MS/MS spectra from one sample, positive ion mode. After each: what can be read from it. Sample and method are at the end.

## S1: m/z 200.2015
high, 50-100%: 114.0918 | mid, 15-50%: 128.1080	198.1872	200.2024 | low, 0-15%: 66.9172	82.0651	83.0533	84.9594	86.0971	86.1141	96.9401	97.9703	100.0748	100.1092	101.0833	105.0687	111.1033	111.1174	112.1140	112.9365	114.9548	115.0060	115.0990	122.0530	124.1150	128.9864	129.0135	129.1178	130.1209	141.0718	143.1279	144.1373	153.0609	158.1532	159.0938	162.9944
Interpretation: Ion formula probably C12H26NO+. A better scan would help confirm this. (p = 0.85). Retention 357 s.
Candidates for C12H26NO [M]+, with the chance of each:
- 1-(1-ethoxyethyl)-1-propylpiperidin-1-ium, CCC[N+]1(C(C)OCC)CCCCC1, p=10%
- other, p=90%
Peak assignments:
- 82.0651 C5H8N+
- 86.0971 C5H12N+
- 100.0748 C5H10NO+
- 111.1174 C8H15+ loss of C4H11NO
- 114.0918 C6H12NO+ loss of C6H14
- 128.1080 C7H14NO+ loss of C5H12
- 144.1373 C8H18NO+ loss of C4H8
- 158.1532 C9H20NO+ loss of C3H6
- 200.2024 precursor

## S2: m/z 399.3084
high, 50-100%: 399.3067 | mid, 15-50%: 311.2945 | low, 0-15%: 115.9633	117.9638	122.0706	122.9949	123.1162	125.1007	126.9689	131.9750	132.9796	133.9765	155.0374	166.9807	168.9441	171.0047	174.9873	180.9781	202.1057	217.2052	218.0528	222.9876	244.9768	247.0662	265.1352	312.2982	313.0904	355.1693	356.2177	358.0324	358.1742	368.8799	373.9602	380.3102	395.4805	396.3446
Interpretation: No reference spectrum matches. No formula scored well. Fragments with one fitting formula: 123.1162 C9H15+, 122.0706 C6H8N3+. Retention 465 s.

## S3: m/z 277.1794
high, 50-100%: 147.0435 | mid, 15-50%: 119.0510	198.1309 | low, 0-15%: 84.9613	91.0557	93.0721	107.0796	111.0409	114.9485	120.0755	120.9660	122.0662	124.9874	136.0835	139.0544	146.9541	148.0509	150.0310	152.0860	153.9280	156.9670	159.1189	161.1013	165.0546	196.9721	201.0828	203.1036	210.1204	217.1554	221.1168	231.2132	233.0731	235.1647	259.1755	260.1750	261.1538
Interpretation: Composition C17H25O3+; not identified further. Retention 388 s.

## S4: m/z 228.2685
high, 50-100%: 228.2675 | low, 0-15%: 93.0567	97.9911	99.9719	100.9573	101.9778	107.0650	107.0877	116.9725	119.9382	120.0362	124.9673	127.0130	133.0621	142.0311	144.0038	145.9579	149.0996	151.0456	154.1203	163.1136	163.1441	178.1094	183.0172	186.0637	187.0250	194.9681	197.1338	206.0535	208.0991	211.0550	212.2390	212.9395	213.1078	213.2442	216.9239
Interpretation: Ion formula probably C15H34N+. Retention 343 s.

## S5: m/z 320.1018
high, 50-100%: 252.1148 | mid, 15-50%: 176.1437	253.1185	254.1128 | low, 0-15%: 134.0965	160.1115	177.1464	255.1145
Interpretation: Ion C15H20ClNNaO3+, likely [M+Na]+ of C15H20ClNO3; structure open. (p = 0.86). Retention 355 s.
Peak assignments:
- 134.0965 C9H12N+
- 160.1115 C11H14N+
- 176.1437 C12H18N+
- 252.1148 C14H19ClNO+ loss of CHNaO2

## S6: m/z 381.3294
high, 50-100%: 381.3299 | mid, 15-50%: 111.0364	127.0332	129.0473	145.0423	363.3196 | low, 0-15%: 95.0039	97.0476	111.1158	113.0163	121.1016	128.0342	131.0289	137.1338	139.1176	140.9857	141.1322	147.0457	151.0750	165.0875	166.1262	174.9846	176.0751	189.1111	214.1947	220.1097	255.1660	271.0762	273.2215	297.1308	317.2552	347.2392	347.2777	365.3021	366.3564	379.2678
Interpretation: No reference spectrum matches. No formula scored well. Mass differences fit H2O to 363.3196. Fragments with one fitting formula: 128.0342 C5H6NO3+, 121.1016 C9H13+. Retention 471 s.

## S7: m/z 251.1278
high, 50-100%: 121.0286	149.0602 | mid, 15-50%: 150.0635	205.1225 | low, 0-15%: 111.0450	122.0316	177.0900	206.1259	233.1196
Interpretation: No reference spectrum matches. Ranked ion formulas (unconfirmed): C14H19O4+ (score 0.94, explains 44%). The first would be C14H18O4 as [M+H]+. Assuming C14H19O4+: main product ions: 205.1225 C13H17O2+, 149.0602 C9H9O2+, 121.0286 C7H5O2+, 111.0450 C6H7O2+. Mass differences fit CH2O2 to 205.1225. Retention 304 s.

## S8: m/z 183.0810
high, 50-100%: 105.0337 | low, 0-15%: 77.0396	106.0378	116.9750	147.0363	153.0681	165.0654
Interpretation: [M+H]+ of C13H10O; best candidate, uncertain: Benzophenone, O=C(c1ccccc1)c1ccccc1. A better scan would help confirm this. (p = 0.51). Retention 349 s.
Candidates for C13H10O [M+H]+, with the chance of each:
- Benzophenone, O=C(c1ccccc1)c1ccccc1, p=51%
- Carlina oxide, C(#Cc1ccco1)Cc1ccccc1, p=3%
- other, p=46%
Peak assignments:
- 77.0396 C6H5+
- 105.0337 C7H5O+ loss of C6H6

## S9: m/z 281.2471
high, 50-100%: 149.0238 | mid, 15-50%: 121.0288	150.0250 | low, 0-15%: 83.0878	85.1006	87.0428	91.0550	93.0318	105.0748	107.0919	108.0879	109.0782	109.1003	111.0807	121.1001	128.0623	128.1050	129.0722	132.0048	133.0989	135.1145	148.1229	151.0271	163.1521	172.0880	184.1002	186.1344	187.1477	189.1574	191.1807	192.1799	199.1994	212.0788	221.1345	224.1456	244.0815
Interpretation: Ion formula probably C18H33O2+. Some main peaks are unassigned, so the spectrum may be mixed. Retention 452 s.

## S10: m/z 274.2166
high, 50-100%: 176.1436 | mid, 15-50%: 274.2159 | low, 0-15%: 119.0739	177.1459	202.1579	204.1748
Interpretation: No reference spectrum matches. Ranked ion formulas (unconfirmed): C18H28NO+ (score 0.56, explains 37%). Assuming C18H28NO+: assigned ions: 204.1748 C14H22N+, 176.1436 C12H18N+. Retention 262 s.

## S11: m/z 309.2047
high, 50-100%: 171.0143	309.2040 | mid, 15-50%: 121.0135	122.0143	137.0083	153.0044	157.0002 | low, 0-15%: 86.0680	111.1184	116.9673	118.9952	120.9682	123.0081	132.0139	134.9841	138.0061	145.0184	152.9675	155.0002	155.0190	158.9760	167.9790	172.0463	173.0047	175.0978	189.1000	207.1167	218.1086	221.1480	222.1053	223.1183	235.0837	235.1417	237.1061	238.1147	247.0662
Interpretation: Ion formula probably C16H30NaO4+. Another ion of the same compound would help confirm this. Some main peaks are unassigned, so the spectrum may be mixed. Retention 459 s.

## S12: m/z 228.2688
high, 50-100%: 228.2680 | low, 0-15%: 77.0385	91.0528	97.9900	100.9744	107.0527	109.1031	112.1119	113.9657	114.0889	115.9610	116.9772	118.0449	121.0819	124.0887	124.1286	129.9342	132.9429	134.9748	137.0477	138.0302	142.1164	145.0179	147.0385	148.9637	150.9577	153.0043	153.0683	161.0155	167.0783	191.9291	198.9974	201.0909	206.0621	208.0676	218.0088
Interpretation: Ion formula probably C15H34N+. Retention 351 s.

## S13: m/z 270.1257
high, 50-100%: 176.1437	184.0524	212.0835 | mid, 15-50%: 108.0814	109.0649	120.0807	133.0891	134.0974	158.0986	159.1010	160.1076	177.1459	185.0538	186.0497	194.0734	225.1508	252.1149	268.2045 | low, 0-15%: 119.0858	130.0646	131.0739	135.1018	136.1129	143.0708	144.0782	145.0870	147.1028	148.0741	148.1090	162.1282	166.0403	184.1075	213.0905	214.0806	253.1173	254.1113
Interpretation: [M+H]+ of C14H20ClNO2; best candidate, uncertain: CCc1cccc(C)c1N(C(=O)CCl)C(C)CO. Class: Benzene and substituted derivatives. (p = 0.59). Retention 311 s.
Candidates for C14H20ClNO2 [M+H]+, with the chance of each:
- CCc1cccc(C)c1N(C(=O)CCl)C(C)CO, p=59%
- other, p=41%
Peak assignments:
- 108.0814 C7H10N+
- 109.0649 C7H9O+
- 119.0858 C9H11+
- 120.0807 C8H10N+
- 130.0646 C9H8N+
- 133.0891 C9H11N+•
- 134.0974 C9H12N+
- 136.1129 C9H14N+
- 162.1282 C11H16N+
- 176.1437 C12H18N+ loss of C2H3ClO2
- 184.0524 C9H11ClNO+ loss of C5H10O
- 194.0734 C11H13ClN+ loss of C3H8O2
- 212.0835 C11H15ClNO+ loss of C3H6O
- 252.1149 C14H19ClNO+ loss of H2O

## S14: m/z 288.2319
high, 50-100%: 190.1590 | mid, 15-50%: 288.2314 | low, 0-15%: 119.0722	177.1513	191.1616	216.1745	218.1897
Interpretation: Ion C19H30NO+, likely [M+H]+ of C19H29NO; structure open. (p = 0.81). Retention 286 s.
Peak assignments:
- 190.1590 C13H20N+ loss of C6H10O
- 216.1745 C15H22N+ loss of C4H8O
- 218.1897 C15H24N+ loss of C4H6O
- 288.2314 precursor

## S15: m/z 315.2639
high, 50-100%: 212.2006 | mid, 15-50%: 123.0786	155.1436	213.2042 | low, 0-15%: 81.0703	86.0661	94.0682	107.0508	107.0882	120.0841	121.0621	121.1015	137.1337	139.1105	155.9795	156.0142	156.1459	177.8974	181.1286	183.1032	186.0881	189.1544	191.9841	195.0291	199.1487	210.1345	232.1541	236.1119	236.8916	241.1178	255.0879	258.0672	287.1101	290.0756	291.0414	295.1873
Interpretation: Ion formula probably C17H35N2O3+. (p = 0.80). Retention 283 s.
Candidates, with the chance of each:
- 2-[3-(decanoylamino)propyl-dimethylazaniumyl]acetate, CCCCCCCCCC(=O)NCCC[N+](C)(C)CC(=O)[O-] as [M+H]+, p=30%
- carboxymethyl-[3-(decanoylamino)propyl]-dimethylazanium, CCCCCCCCCC(=O)NCCC[N+](C)(C)CC(=O)O as [M]+, p=6%
- CCCCCC(CCC)C(=O)NCCC[N+](C)(C)CC(=O)O as [M]+, p=5%
- other, p=59%
Peak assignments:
- 81.0703 C6H9+
- 121.1015 C9H13+
- 155.1436 C10H19O+
- 212.2006 C13H26NO+

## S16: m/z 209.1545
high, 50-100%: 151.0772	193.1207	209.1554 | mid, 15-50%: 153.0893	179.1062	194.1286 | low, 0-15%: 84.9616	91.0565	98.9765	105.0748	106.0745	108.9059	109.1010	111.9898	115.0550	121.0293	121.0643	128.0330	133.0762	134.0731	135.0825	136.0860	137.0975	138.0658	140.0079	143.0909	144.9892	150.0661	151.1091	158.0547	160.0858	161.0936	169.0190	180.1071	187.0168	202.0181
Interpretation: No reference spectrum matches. No formula scored well. Fragments with one fitting formula: 109.1010 C8H13+. Retention 334 s.

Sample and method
Sample origin: Rattus norvegicus
MS platform: maXis
Sample: blank injection
Sample metadata: method: C18 reverse-phase LC-MS/MS, positive polarity; material: feces
Data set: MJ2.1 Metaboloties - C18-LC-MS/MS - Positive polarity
